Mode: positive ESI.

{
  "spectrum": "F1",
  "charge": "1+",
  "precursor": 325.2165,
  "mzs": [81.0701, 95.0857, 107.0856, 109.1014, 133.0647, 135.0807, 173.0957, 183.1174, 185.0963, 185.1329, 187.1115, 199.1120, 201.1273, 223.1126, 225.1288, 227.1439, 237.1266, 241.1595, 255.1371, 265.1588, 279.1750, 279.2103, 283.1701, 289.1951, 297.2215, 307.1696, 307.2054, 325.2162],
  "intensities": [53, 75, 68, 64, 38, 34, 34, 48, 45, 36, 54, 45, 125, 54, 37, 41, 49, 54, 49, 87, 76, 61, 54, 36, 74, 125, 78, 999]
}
Composition C22H29O2+; not identified further. It comes off at 398 s.
Peak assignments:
- 325.2162 C22H29O2+ precursor
- 307.2054 C22H27O+
- 297.2215 C21H29O+
- 289.1951 C22H25+
- 283.1701 C19H23O2+
- 279.2103 C21H27+
- 279.1750 C20H23O+
- 265.1588 C19H21O+
- 241.1595 C17H21O+
- 237.1266 C17H17O+
- 227.1439 C16H19O+
- 223.1126 C16H15O+
- 201.1273 C14H17O+
- 199.1120 C14H15O+
- 187.1115 C13H15O+
- 185.1329 C14H17+
- 185.0963 C13H13O+
- 183.1174 C14H15+
- 173.0957 C12H13O+
- 135.0807 C9H11O+
- 133.0647 C9H9O+
- 109.1014 C8H13+
- 107.0856 C8H11+
- 95.0857 C7H11+
- 81.0701 C6H9+

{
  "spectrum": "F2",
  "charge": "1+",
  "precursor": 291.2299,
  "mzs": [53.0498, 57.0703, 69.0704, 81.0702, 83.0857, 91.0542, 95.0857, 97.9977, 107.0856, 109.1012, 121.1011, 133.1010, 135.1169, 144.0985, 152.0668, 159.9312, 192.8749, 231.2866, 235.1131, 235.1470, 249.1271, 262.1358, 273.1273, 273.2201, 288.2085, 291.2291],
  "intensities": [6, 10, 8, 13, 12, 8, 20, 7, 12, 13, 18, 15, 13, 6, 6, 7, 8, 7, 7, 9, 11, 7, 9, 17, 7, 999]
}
Ion C17H32NaO2+, likely [M+Na]+ of C17H32O2; structure open. Another ion of the same compound would help confirm this. It comes off at 398 s.
Peak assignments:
- 291.2291 C17H32NaO2+ precursor
- 135.1169 C10H15+
- 133.1010 C10H13+
- 121.1011 C9H13+
- 109.1012 C8H13+
- 107.0856 C8H11+
- 95.0857 C7H11+
- 91.0542 C7H7+
- 83.0857 C6H11+
- 81.0702 C6H9+
- 69.0704 C5H9+
- 57.0703 C4H9+

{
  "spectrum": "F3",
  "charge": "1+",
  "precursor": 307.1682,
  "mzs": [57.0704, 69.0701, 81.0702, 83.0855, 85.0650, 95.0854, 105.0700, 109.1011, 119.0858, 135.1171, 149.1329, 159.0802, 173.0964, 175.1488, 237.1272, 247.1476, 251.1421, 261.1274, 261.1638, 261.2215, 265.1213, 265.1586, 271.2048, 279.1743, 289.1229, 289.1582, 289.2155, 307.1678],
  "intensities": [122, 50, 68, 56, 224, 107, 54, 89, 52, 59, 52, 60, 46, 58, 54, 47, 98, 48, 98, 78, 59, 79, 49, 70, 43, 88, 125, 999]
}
Mass differences fit H2O to 289.1582, CO to 279.1743, C2H2O to 265.1586, CH2O2 to 261.1638. Small ions: 149.1329 C11H17+, 135.1171 C10H15+, 119.0858 C9H11+, 109.1011 C8H13+, 105.0700 C8H9+, 95.0854 C7H11+, 85.0650 C5H9O+, 83.0855 C6H11+, 81.0702 C6H9+, 69.0701 C5H9+, 57.0704 C4H9+. No confident formula. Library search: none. It comes off at 399 s.

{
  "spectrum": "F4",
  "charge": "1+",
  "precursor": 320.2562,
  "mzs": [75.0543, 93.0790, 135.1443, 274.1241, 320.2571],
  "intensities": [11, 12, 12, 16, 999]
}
Composition C18H35NNaO2+; not identified further. Another ion of the same compound would help confirm this. It comes off at 399 s.

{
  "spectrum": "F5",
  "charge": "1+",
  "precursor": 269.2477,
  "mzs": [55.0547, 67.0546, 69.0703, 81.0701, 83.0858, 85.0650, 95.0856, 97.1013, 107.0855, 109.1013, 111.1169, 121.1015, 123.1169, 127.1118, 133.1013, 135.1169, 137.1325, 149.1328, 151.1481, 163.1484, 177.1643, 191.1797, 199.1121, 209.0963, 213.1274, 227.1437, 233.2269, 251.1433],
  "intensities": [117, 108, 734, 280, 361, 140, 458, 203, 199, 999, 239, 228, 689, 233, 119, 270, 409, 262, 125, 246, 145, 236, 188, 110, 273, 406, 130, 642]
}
Ion C17H33O2+, likely [M+H]+ of C17H32O2; structure open. It comes off at 400 s.
Peak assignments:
- 233.2269 C17H29+
- 191.1797 C14H23+
- 151.1481 C11H19+
- 137.1325 C10H17+
- 135.1169 C10H15+
- 133.1013 C10H13+
- 127.1118 C8H15O+
- 123.1169 C9H15+
- 121.1015 C9H13+
- 111.1169 C8H15+
- 109.1013 C8H13+
- 107.0855 C8H11+
- 97.1013 C7H13+
- 95.0856 C7H11+
- 85.0650 C5H9O+
- 83.0858 C6H11+
- 81.0701 C6H9+
- 69.0703 C5H9+
- 67.0546 C5H7+
- 55.0547 C4H7+

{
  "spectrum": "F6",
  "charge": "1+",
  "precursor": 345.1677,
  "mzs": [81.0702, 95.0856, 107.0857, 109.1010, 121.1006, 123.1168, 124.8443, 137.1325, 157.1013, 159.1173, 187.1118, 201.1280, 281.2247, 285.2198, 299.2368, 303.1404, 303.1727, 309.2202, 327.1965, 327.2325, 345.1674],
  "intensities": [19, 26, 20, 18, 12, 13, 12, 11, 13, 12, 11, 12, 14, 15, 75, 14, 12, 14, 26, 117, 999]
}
Small ions: 159.1173 C12H15+, 157.1013 C12H13+, 137.1325 C10H17+, 123.1168 C9H15+, 109.1010 C8H13+, 107.0857 C8H11+, 95.0856 C7H11+, 81.0702 C6H9+. No confident formula. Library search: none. It comes off at 401 s.

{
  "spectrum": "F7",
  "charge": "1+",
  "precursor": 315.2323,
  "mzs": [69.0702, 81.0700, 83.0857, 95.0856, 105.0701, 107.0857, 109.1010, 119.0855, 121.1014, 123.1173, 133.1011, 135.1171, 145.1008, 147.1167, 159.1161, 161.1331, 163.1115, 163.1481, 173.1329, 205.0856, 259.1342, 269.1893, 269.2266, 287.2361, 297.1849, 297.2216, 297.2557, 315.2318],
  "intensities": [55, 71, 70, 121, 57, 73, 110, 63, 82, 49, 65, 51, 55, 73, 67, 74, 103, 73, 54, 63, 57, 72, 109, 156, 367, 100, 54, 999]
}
Ion formula probably C21H31O2+. It comes off at 402 s.
Peak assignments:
- 315.2318 C21H31O2+ precursor
- 297.2216 C21H29O+
- 287.2361 C20H31O+
- 269.2266 C20H29+
- 269.1893 C19H25O+
- 173.1329 C13H17+
- 163.1481 C12H19+
- 163.1115 C11H15O+
- 161.1331 C12H17+
- 159.1161 C12H15+
- 147.1167 C11H15+
- 145.1008 C11H13+
- 135.1171 C10H15+
- 133.1011 C10H13+
- 123.1173 C9H15+
- 121.1014 C9H13+
- 119.0855 C9H11+
- 109.1010 C8H13+
- 107.0857 C8H11+
- 105.0701 C8H9+
- 95.0856 C7H11+
- 83.0857 C6H11+
- 81.0700 C6H9+
- 69.0702 C5H9+

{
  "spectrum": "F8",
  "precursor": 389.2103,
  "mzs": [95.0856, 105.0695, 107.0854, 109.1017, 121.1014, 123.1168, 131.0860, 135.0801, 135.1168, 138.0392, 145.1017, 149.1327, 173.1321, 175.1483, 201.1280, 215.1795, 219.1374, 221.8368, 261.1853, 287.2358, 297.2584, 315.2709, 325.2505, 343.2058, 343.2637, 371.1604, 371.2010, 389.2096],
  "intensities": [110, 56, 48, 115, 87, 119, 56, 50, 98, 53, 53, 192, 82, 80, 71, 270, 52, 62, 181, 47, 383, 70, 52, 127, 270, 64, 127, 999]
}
Mass differences fit CH2O2 to 343.2058. Small ions: 173.1321 C13H17+, 149.1327 C11H17+, 145.1017 C11H13+, 135.1168 C10H15+, 135.0801 C9H11O+, 131.0860 C10H11+, 123.1168 C9H15+, 121.1014 C9H13+, 109.1017 C8H13+, 107.0854 C8H11+, 105.0695 C8H9+, 95.0856 C7H11+. No confident formula. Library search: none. It comes off at 402 s.

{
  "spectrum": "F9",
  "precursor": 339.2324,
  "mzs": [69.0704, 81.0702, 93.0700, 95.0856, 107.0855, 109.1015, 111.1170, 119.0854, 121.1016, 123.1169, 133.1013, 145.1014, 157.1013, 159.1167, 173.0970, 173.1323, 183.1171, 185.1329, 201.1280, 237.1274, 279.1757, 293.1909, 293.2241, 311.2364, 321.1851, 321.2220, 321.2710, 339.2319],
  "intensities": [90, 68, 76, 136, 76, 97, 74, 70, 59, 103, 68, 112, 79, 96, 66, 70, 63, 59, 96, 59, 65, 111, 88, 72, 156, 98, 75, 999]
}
Ion formula probably C23H31O2+. It comes off at 403 s.
Peak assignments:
- 339.2319 C23H31O2+ precursor
- 321.2220 C23H29O+
- 311.2364 C22H31O+
- 293.1909 C21H25O+
- 237.1274 C17H17O+
- 201.1280 C14H17O+
- 185.1329 C14H17+
- 183.1171 C14H15+
- 173.1323 C13H17+
- 173.0970 C12H13O+
- 159.1167 C12H15+
- 157.1013 C12H13+
- 145.1014 C11H13+
- 133.1013 C10H13+
- 123.1169 C9H15+
- 121.1016 C9H13+
- 119.0854 C9H11+
- 111.1170 C8H15+
- 109.1015 C8H13+
- 107.0855 C8H11+
- 95.0856 C7H11+
- 93.0700 C7H9+
- 81.0702 C6H9+
- 69.0704 C5H9+

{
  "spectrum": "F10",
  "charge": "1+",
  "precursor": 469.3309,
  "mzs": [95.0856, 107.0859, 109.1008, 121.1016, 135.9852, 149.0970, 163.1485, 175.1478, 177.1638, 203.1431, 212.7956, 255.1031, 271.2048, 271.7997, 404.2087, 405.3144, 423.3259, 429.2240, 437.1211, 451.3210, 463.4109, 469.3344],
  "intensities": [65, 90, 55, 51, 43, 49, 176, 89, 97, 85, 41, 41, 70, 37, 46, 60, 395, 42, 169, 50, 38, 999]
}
Mass differences fit H2O to 451.3210, CH2O2 to 423.3259, CH2O2 + H2O to 405.3144. Small ions: 163.1485 C12H19+, 121.1016 C9H13+, 109.1008 C8H13+, 107.0859 C8H11+, 95.0856 C7H11+. No confident formula. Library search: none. It comes off at 403 s.

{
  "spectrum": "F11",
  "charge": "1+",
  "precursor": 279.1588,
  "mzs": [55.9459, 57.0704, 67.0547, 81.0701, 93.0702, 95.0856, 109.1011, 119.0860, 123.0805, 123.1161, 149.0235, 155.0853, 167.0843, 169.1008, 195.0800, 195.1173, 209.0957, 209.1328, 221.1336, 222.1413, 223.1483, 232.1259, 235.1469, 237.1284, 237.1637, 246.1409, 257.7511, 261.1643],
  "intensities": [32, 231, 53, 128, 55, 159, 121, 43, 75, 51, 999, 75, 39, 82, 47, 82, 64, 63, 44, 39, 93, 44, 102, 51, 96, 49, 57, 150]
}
Ion C16H23O4+, likely [M+H]+ of C16H22O4; structure open. It comes off at 404 s.
Candidates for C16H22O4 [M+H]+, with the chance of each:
- Dibutyl phthalate, CCCCOC(=O)c1ccccc1C(=O)OCCCC: 0.34
- Diisobutyl phthalate, CC(C)COC(=O)c1ccccc1C(=O)OCC(C)C: 0.05
- none of these: 0.61
Peak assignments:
- 209.0957 C15H13O+
- 195.1173 C15H15+
- 195.0800 C14H11O+
- 169.1008 C13H13+
- 149.0235 C8H5O3+
- 123.1161 C9H15+
- 123.0805 C8H11O+
- 119.0860 C9H11+
- 109.1011 C8H13+
- 95.0856 C7H11+
- 93.0702 C7H9+
- 81.0701 C6H9+
- 67.0547 C5H7+
- 57.0704 C4H9+

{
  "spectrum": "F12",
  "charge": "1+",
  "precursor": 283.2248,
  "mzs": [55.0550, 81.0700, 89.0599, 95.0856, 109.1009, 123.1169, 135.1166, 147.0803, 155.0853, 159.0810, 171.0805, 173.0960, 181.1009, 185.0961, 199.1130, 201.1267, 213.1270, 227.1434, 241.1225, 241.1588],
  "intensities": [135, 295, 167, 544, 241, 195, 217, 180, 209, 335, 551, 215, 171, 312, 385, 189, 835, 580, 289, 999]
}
Small ions: 135.1166 C10H15+, 109.1009 C8H13+, 89.0599 C4H9O2+, 81.0700 C6H9+. No confident formula. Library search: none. It comes off at 404 s.

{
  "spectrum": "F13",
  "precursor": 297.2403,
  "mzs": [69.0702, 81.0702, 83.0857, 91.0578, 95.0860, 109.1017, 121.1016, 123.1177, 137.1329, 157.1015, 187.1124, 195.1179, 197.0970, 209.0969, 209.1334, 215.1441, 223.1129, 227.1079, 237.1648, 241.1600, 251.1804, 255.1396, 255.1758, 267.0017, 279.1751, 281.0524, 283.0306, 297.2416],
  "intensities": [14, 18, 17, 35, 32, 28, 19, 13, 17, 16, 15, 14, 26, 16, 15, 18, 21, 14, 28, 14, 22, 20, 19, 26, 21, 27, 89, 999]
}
Small ions: 95.0860 C7H11+, 83.0857 C6H11+, 81.0702 C6H9+, 69.0702 C5H9+. No confident formula. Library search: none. It comes off at 406 s.

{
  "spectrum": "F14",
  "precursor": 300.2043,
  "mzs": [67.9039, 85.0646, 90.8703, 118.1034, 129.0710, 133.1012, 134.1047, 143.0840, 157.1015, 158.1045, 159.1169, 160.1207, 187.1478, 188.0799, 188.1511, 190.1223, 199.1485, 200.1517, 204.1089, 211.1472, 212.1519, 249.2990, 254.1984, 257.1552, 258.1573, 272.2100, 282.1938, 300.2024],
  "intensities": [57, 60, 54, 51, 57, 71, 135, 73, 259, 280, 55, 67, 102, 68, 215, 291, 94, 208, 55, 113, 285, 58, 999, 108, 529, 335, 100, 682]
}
Mass differences fit CO to 272.2100, C3H6 to 258.1573, CH2O2 to 254.1984. Small ions: 159.1169 C12H15+, 133.1012 C10H13+, 85.0646 C5H9O+. No confident formula. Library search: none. It comes off at 406 s.

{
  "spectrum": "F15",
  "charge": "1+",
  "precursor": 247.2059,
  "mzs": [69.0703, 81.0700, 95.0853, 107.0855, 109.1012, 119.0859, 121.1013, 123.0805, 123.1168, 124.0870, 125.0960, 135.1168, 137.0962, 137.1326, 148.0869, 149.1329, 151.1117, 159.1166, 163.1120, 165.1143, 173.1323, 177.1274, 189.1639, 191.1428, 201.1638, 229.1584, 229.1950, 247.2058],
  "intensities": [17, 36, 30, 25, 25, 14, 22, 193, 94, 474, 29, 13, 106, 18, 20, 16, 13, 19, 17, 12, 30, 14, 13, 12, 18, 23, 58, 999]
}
Composition C17H27O+; not identified further. It comes off at 408 s.

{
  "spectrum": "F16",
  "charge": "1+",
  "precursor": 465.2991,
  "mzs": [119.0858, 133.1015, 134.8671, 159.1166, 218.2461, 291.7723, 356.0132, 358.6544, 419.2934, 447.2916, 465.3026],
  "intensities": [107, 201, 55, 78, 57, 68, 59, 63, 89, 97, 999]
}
Ion formula probably C30H41O4+. It comes off at 409 s.
Candidates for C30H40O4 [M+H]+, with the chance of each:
- Perovskone B, CC1=CC(=O)C23CCC4C(C)(C)CCCC45CC24C1CC1C(C)(C)OC(=C(C(C)C)C3=O)C14O5: 0.05
- CC(C=O)=CC=CC(C)=CC=CC=C(C)C=CC=C(C)C(=O)CC12OC1(C)CC(O)CC2(C)C: 0.04
- CC1=CCC23CCC4C(C)(C)C=CCC45CC24C1CC1C(C)(C)OC(=C(C(C)CO)C3=O)C14O5 (in silico): 0.03
- none of these: 0.88
Peak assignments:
- 465.3026 C30H41O4+ precursor
- 419.2934 C29H39O2+
- 159.1166 C12H15+
- 133.1015 C10H13+
- 119.0858 C9H11+

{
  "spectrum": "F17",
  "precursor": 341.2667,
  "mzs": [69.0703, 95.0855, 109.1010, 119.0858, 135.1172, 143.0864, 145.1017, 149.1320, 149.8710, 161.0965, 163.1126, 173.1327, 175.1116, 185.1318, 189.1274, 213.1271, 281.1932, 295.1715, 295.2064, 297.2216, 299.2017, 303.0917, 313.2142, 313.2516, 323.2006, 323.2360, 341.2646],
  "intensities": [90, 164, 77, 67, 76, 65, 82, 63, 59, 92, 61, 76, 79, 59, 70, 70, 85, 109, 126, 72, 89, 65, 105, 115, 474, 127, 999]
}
Composition C18H38NaO4+; not identified further. Another ion of the same compound would help confirm this. It comes off at 411 s.

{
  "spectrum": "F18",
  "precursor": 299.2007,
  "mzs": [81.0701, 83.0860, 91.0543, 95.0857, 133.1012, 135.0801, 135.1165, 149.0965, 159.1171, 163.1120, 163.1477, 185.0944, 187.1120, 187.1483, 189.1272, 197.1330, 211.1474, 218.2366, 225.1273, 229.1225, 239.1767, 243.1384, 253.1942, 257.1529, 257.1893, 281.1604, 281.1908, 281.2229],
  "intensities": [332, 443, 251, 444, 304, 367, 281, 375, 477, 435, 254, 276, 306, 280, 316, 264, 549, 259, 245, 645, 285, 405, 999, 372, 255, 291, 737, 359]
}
Mass differences fit H2O to 281.1908, C3H6 to 257.1529, CH2O2 to 253.1942, C4H8 to 243.1384. Small ions: 163.1477 C12H19+, 163.1120 C11H15O+, 159.1171 C12H15+, 149.0965 C10H13O+, 135.1165 C10H15+, 135.0801 C9H11O+, 133.1012 C10H13+, 95.0857 C7H11+, 91.0543 C7H7+, 83.0860 C6H11+, 81.0701 C6H9+. No confident formula. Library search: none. It comes off at 412 s.

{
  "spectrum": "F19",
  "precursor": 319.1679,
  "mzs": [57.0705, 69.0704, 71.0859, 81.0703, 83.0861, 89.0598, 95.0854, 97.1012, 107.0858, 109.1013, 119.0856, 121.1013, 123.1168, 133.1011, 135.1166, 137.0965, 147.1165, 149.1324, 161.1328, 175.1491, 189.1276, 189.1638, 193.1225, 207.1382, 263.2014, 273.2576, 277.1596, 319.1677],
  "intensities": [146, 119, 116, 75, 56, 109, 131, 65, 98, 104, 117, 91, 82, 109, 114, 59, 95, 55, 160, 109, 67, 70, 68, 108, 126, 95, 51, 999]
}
Ion formula probably C20H24NaO2+. Another ion of the same compound would help confirm this. It comes off at 413 s.
Peak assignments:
- 319.1677 C20H24NaO2+ precursor
- 277.1596 C20H21O+
- 207.1382 C13H19O2+
- 193.1225 C12H17O2+
- 189.1638 C14H21+
- 189.1276 C13H17O+
- 175.1491 C13H19+
- 161.1328 C12H17+
- 149.1324 C11H17+
- 147.1165 C11H15+
- 137.0965 C9H13O+
- 135.1166 C10H15+
- 133.1011 C10H13+
- 123.1168 C9H15+
- 121.1013 C9H13+
- 119.0856 C9H11+
- 109.1013 C8H13+
- 107.0858 C8H11+
- 97.1012 C7H13+
- 95.0854 C7H11+
- 83.0861 C6H11+
- 81.0703 C6H9+
- 71.0859 C5H11+
- 69.0704 C5H9+
- 57.0705 C4H9+

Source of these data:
Source given for the study: environmental samples
Instrument: Q Exactive
Preparation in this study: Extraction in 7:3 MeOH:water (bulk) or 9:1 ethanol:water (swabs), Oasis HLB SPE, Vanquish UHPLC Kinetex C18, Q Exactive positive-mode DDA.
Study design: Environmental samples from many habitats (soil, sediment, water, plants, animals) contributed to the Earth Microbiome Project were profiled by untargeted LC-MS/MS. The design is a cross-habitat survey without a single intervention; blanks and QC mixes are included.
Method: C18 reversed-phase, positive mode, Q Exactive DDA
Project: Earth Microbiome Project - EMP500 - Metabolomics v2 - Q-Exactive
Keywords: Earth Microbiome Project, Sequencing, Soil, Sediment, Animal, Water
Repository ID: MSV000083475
